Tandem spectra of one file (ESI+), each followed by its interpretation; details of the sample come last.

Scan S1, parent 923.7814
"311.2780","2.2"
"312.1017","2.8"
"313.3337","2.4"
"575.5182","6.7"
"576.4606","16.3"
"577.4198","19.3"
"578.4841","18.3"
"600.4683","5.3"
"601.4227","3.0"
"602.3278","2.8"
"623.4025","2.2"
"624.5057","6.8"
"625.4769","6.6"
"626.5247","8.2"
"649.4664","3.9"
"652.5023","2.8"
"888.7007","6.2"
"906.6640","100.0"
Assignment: Best ion formula, uncertain: C59H104NO6+. The selected precursor is its M+1 isotope peak. RT 1380 s.

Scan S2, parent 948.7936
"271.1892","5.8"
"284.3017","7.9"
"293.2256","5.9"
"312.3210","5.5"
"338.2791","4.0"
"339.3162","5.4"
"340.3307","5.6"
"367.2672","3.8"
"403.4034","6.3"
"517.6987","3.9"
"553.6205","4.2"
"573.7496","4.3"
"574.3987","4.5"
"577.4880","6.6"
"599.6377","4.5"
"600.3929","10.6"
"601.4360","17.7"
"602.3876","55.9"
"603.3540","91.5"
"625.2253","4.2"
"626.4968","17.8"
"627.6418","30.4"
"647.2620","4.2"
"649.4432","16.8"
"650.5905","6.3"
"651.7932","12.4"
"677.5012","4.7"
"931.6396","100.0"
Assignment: Best ion formula, uncertain: C61H106NO6+. A better scan would help confirm this. Some main peaks are unassigned, so the spectrum may be mixed. RT 1371 s.

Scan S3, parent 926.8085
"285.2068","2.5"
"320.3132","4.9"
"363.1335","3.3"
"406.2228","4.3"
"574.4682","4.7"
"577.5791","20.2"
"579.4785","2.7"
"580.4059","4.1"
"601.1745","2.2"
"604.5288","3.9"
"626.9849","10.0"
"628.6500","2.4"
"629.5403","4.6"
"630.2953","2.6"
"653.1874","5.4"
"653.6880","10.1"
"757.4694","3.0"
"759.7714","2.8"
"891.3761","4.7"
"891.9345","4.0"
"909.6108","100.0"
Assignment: Best ion formula, uncertain: C59H108NO6+. A better scan would help confirm this. Some main peaks are unassigned, so the spectrum may be mixed. RT 1446 s.

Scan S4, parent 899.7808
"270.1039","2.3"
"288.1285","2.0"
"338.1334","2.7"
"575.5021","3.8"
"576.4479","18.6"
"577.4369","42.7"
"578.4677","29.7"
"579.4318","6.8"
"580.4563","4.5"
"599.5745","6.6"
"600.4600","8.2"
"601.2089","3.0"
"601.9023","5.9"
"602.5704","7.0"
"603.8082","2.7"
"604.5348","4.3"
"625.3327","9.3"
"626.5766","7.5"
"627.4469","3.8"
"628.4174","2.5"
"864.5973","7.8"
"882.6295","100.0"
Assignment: Best ion formula, uncertain: C56H103N2O6+. This ion alone may not settle the call. Some main peaks are unassigned, so the spectrum may be mixed. RT 1408 s.

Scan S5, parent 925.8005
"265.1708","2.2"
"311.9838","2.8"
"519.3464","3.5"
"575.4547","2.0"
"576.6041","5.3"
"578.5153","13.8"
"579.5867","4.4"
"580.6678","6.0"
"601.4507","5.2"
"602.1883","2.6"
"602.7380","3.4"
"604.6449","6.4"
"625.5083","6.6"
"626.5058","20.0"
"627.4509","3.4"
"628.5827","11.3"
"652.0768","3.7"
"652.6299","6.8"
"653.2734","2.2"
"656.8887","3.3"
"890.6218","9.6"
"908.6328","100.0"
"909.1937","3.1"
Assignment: Best ion formula, uncertain: C59H106NO6+. The selected precursor is its M+1 isotope peak. RT 1438 s.

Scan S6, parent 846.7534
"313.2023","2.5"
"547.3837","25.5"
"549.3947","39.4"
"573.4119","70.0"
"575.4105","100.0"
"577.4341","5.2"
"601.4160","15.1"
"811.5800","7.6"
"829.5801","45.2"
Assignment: Best ion formula, uncertain: C53H100NO6+. Some main peaks are unassigned, so the spectrum may be mixed. RT 1429 s.

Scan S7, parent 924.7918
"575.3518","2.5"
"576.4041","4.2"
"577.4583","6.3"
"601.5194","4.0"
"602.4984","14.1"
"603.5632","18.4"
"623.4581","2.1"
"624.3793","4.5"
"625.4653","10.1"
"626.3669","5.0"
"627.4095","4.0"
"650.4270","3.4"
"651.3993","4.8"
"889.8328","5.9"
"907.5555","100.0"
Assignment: Best ion formula, uncertain: C59H106NO6+. A better scan would help confirm this. Some main peaks are unassigned, so the spectrum may be mixed. RT 1400 s.

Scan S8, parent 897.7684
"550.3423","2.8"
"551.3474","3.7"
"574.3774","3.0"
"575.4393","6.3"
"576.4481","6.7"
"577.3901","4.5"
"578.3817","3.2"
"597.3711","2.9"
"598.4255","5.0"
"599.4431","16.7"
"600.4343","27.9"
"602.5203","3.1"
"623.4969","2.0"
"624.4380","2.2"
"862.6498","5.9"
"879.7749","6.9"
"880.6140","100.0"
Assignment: Best ion formula, uncertain: C57H102NO6+. The selected precursor is its M+1 isotope peak. RT 1363 s.

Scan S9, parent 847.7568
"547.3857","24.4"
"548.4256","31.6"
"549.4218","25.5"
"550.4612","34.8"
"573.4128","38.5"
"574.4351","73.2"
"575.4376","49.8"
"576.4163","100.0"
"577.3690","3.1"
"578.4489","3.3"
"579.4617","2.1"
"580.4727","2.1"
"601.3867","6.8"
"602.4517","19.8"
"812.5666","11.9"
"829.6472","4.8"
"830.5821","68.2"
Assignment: Best ion formula, uncertain: C53H100NO6+. The selected precursor is its M+1 isotope peak. RT 1411 s.

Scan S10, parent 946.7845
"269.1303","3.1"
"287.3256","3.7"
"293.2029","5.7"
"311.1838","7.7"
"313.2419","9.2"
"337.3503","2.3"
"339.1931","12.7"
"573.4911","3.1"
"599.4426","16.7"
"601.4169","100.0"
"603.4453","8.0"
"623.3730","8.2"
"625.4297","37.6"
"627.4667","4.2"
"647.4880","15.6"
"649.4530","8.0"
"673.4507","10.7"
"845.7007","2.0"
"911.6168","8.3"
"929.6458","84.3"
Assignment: Best ion formula, uncertain: C61H104NO6+. Some main peaks are unassigned, so the spectrum may be mixed. RT 1396 s.

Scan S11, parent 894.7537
"219.1733","4.6" C15H23O+
"237.0903","3.2"
"243.2189","2.5"
"293.1290","6.7"
"311.1447","16.2" C23H19O+
"313.1759","13.3"
"367.2188","3.0"
"433.2815","2.8"
"491.5681","2.5"
"509.5555","2.5"
"523.2787","2.4"
"541.4105","2.9"
"547.4981","9.3" C32H67O6+
"549.4173","100.0" C33H57O6+
"561.5179","2.9"
"573.4902","17.9" C37H65O4+
"575.3597","31.4"
"577.2682","7.1"
"595.1463","3.0"
"597.3234","8.9"
"621.4603","18.4"
"623.6083","17.6" C44H79O+
"625.5220","3.7"
"627.2718","7.7"
"649.5781","4.7" C41H77O5+
"859.4664","13.8"
"877.4929","58.0"
"878.1690","2.9"
Assignment: Best ion formula, uncertain: C57H100NO6+. RT 1388 s.

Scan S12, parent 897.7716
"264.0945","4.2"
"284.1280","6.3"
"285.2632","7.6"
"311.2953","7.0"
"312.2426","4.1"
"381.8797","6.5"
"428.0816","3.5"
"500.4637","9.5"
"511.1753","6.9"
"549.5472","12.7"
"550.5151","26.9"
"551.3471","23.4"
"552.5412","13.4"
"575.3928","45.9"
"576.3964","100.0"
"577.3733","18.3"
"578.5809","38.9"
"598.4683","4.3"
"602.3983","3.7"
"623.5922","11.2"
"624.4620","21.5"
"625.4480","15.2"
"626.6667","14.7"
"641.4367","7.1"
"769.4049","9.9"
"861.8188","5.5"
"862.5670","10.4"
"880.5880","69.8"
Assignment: Best ion formula, uncertain: C57H102NO6+. The selected precursor is its M+1 isotope peak. RT 1429 s.

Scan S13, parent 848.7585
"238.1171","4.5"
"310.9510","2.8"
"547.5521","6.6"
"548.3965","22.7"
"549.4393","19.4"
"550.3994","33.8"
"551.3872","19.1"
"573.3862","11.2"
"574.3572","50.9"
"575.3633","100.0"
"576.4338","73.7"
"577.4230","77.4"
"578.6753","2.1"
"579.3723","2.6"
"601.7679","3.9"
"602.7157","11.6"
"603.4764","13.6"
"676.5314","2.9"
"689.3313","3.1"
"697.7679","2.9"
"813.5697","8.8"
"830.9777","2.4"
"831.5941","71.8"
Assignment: Best ion formula, uncertain: C53H100NO6+. The selected precursor is its M+2 isotope peak. RT 1420 s.

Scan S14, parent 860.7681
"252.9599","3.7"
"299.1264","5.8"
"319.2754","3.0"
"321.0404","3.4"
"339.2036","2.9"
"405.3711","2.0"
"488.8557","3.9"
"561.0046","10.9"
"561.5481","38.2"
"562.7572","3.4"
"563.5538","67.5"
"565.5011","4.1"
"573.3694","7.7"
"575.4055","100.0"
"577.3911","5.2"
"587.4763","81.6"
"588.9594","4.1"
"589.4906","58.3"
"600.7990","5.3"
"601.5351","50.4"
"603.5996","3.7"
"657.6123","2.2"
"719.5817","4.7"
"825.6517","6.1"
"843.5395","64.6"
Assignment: Best ion formula, uncertain: C54H102NO6+. Some main peaks are unassigned, so the spectrum may be mixed. RT 1454 s.

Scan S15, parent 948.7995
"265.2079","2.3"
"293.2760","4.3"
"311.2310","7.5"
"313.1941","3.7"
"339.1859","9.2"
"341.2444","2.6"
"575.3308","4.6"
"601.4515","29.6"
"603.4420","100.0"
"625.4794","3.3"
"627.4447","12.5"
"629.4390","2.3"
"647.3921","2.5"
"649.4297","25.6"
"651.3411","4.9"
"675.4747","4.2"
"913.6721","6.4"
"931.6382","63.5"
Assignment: Best ion formula, uncertain: C61H106NO6+. A better scan would help confirm this. Some main peaks are unassigned, so the spectrum may be mixed. RT 1437 s.

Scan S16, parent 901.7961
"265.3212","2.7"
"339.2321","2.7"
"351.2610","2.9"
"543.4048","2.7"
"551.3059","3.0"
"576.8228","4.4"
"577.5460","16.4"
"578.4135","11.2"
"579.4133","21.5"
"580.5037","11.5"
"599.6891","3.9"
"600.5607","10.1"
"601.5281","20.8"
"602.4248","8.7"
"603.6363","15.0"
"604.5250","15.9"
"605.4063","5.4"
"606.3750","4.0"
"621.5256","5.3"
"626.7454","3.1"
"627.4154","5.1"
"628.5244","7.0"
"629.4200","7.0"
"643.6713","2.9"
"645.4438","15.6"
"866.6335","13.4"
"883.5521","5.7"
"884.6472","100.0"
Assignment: Best ion formula, uncertain: C56H105N2O6+. This ion alone may not settle the call. Some main peaks are unassigned, so the spectrum may be mixed. RT 1450 s.

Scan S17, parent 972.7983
"267.1790","3.7"
"283.3184","5.2"
"293.2664","8.1"
"295.2289","5.5"
"297.2331","5.1"
"311.3394","4.2"
"313.2566","16.8"
"339.3545","18.3"
"365.2956","2.6"
"367.3365","3.5"
"551.5113","4.5"
"599.4949","2.9"
"623.3673","19.3"
"624.4535","4.1"
"625.4503","46.8" C39H61O6+
"626.9202","5.5"
"627.4464","100.0"
"629.5852","7.1" C42H77O3+
"649.5500","14.8" C44H73O3+
"651.3769","26.6"
"653.7177","4.1"
"673.5945","8.2" C47H77O2+
"675.5192","5.5"
"699.5615","18.2" C44H75O6+
"715.3982","5.7"
"741.4371","3.7"
"937.6401","9.6"
"955.6777","85.7"
Assignment: Best ion formula, uncertain: C63H106NO6+. RT 1392 s.

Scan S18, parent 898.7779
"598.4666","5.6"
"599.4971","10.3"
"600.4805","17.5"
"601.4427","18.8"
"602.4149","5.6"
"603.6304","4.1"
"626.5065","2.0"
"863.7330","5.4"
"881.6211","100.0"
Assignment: Best ion formula, uncertain: C57H102NO6+. The selected precursor is its M+2 isotope peak. RT 1375 s.

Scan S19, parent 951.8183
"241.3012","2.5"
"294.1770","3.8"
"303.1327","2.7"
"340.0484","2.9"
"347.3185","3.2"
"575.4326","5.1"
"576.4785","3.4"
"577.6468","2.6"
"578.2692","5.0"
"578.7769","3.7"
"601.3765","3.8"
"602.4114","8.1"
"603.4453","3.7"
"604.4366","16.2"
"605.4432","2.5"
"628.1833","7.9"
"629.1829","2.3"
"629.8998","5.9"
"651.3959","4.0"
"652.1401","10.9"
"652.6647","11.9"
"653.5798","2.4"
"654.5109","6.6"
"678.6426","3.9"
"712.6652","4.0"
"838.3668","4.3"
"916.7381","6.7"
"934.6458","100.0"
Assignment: Best ion formula, uncertain: C61H108NO6+. The selected precursor is its M+1 isotope peak. RT 1455 s.

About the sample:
Species: Mus musculus
MS platform: LTQ-FT Thermo Scientific
Material: hepatocyte lipid droplets
Treatment: fed high-fat diet
Method: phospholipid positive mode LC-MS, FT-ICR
Genotype: wild type
Project: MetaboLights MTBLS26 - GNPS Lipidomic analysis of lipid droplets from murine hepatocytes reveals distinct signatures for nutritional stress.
Tags: murine
